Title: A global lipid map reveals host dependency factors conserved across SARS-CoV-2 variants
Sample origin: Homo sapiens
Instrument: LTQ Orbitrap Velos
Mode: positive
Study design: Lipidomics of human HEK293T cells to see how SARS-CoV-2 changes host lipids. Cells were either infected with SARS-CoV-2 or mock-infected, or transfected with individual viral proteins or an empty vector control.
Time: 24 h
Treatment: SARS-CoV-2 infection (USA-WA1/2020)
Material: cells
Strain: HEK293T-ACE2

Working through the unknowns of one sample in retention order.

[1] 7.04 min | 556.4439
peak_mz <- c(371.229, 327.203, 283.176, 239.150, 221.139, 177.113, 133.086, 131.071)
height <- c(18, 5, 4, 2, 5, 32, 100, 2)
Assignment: Tentatively Octaethylene glycol monododecyl ether, CCCCCCCCCCCCOCCOCCOCCOCCOCCOCCOCCOCCO or a related isomer (C28H58O9, [M+NH4]+). Class: Organooxygen compounds. (p = 0.68).
Peaks: 133.086 C6H13O3+; 177.113 C8H17O4+; 221.139 C10H21O5+; 327.203 C14H31O8+; 371.229 C16H35O9+
Chance of each structure for C28H58O9 [M+NH4]+: Octaethylene glycol monododecyl ether, CCCCCCCCCCCCOCCOCCOCCOCCOCCOCCOCCOCCO (0.68); other (0.32)

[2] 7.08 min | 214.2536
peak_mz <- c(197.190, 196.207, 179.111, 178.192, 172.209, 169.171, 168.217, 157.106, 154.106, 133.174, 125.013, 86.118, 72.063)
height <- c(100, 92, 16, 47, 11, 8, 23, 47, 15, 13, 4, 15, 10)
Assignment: Composition C14H32N+; not identified further. Some main peaks are unassigned, so the spectrum may be mixed.

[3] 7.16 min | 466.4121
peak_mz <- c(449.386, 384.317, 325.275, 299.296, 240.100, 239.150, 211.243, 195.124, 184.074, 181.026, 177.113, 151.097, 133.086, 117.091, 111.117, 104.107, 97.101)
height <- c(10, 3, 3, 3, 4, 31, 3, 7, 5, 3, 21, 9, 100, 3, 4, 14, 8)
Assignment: Tentatively CCCCCCCCCCCCCCCOCCOCCOCCOCCOCCO or a related isomer (C25H52O6, [M+NH4]+). Class: Organooxygen compounds. (p = 0.53).
Peaks: 97.101 C7H13+; 151.097 C6H15O4+; 195.124 C8H19O5+; 239.150 C10H23O6+; 449.386 C25H53O6+ (NH3 lost)
Chance of each structure for C25H52O6 [M+NH4]+: CCCCCCCCCCCCCCCOCCOCCOCCOCCOCCO (0.53); other (0.47)

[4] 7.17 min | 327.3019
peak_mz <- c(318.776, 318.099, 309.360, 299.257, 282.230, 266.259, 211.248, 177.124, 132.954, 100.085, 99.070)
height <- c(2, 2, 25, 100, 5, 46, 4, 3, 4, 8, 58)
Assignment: Best ion formula, uncertain: C19H39N2O2+. A better scan would help confirm this. Some main peaks are unassigned, so the spectrum may be mixed.

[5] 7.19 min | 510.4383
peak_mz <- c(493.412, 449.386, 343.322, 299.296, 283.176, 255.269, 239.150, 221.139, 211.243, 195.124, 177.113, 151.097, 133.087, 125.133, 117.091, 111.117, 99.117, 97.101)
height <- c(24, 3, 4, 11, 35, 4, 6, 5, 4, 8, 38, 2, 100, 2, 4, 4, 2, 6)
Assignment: Tentatively CCCCCCCCCCCCCCCOCCOCCOCCOCCOCCOCCO or a related isomer (C27H56O7, [M+NH4]+). Class: Organooxygen compounds. (p = 0.53).
Peaks: 97.101 C7H13+; 111.117 C8H15+; 117.091 C6H13O2+; 195.124 C8H19O5+; 211.243 C15H31+; 239.150 C10H23O6+; 283.176 C12H27O7+; 493.412 C27H57O7+ (NH3 lost)
Chance of each structure for C27H56O7 [M+NH4]+: CCCCCCCCCCCCCCCOCCOCCOCCOCCOCCOCCO (0.27); other (0.73)

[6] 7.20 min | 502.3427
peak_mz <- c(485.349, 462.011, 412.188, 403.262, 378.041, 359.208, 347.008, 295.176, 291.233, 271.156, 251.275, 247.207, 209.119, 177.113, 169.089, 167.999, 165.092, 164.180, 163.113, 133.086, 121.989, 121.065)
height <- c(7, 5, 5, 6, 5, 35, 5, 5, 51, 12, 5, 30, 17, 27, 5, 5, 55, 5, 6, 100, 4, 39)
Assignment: Low-mass fragments fit 165.092 C10H13O2+, 133.086 C6H13O3+, 121.065 C8H9O+. Often a marker: 133.086 (polyethylene glycol unit); isomers are possible.

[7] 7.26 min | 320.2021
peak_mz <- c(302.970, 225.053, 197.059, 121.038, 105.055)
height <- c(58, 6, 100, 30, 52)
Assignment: Best ion formula, uncertain: C22H26NO+. A better scan would help confirm this. Some main peaks are unassigned, so the spectrum may be mixed.

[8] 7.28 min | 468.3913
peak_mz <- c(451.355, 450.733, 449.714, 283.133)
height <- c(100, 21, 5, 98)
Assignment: Composition C24H54NO7+; not identified further. A better scan would help confirm this. Some main peaks are unassigned, so the spectrum may be mixed.
